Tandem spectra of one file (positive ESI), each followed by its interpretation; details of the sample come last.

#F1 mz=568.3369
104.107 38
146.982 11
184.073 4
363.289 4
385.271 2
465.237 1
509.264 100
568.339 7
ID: Ion C28H52NNaO7P+, likely [M+Na]+ of C28H52NO7P; structure open. Class: Glycerophospholipids. Eluted at 442 s.
Peak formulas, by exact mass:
- 568.339: C28H52NNaO7P+ precursor
- 509.264: C25H43NaO7P+ (loss of C3H9N)
- 146.982: C2H5NaO4P+
- 104.107: C5H14NO+

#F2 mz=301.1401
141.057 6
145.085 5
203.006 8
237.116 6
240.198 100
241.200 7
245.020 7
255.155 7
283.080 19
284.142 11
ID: Composition C16H22NaO4+; not identified further. Another ion of the same compound would help confirm this. Much of the strong signal is not assigned to this ion. Eluted at 440 s.

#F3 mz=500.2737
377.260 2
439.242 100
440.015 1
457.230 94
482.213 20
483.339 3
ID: Composition C23H44NNaO7P+; not identified further. A better scan would help confirm this. Eluted at 424 s.

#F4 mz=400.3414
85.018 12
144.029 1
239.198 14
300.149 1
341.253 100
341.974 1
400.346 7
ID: Composition C23H46NO4+; not identified further. A better scan would help confirm this. Eluted at 431 s.

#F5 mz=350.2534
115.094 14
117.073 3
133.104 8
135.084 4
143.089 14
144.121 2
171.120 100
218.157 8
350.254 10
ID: Candidate ion formulas, none certain: C18H40NOS2+ (score 0.14, explains 82%). Eluted at 427 s.

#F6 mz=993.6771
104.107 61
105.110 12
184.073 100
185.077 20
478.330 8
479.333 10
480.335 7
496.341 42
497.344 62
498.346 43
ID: Composition C48H101N2O14P2+; not identified further. What was isolated is the M+2 isotope of that ion. Eluted at 450 s.

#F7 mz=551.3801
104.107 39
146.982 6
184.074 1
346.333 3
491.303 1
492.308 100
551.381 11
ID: Precursor loses C3H9N to 492.308. Small ions: 104.107 C5H14NO+. Commonly read as 104.107 (choline), though other structures fit. Eluted at 462 s.

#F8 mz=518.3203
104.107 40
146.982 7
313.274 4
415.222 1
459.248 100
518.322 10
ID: Likely the lipid LPC 16:0 (C24H50NO7P, [M+Na]+). Eluted at 449 s.
Peak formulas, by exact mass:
- 518.322: C24H50NNaO7P+ precursor
- 459.248: C21H41NaO7P+ (loss of C3H9N)
- 313.274: C19H37O3+
- 146.982: C2H5NaO4P+
- 104.107: C5H14NO+

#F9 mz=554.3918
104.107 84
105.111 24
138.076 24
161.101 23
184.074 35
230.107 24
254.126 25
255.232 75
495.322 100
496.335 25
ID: Tentative composition C26H57N3O7P+. A better scan would help confirm this. Eluted at 459 s.
Peak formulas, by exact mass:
- 255.232: C16H31O2+
- 254.126: C8H21N3O4P+
- 184.074: C5H15NO4P+
- 138.076: C4H12NO4+
- 104.107: C5H14NO+

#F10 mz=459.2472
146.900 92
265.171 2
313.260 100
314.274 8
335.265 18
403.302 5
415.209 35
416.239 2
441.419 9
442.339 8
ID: Tentative composition C21H41NaO7P+. A better scan would help confirm this. Eluted at 453 s.

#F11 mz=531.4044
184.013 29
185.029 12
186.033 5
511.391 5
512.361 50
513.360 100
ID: Tentative composition C33H55O5+. A better scan would help confirm this. Much of the strong signal is not assigned to this ion. Eluted at 463 s.

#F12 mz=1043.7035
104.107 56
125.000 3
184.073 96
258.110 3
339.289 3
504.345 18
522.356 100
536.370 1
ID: Composition C52H105N2O14P2+; not identified further. Class: Glycerophospholipids. Eluted at 467 s.
Peak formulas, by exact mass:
- 184.073: C5H15NO4P+
- 104.107: C5H14NO+

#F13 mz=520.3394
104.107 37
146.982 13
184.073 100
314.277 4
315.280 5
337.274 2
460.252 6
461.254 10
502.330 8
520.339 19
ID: Tentatively the lipid LPC 18:2 (C26H50NO7P, [M+H]+). Eluted at 433 s.
Peak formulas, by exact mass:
- 520.339: C26H51NO7P+ precursor
- 502.330: C26H49NO6P+ (loss of H2O)
- 184.073: C5H15NO4P+
- 104.107: C5H14NO+

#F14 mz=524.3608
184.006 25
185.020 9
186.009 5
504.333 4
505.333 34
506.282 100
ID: Composition C26H53NO7P+; not identified further. What was isolated is the M+2 isotope of that ion. Eluted at 465 s.

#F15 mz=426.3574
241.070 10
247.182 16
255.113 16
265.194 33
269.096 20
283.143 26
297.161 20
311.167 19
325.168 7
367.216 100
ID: Tentative composition C25H48NO4+. A better scan would help confirm this. Much of the strong signal is not assigned to this ion. Eluted at 446 s.

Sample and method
Source: Homo sapiens
Instrument: LTQ Velos ETD
Study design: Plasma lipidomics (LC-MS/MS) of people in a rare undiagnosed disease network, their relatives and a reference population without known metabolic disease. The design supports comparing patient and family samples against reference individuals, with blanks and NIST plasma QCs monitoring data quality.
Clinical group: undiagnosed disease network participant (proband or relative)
Material: blood plasma
Method: LC-MS/MS lipidomics positive mode
Project: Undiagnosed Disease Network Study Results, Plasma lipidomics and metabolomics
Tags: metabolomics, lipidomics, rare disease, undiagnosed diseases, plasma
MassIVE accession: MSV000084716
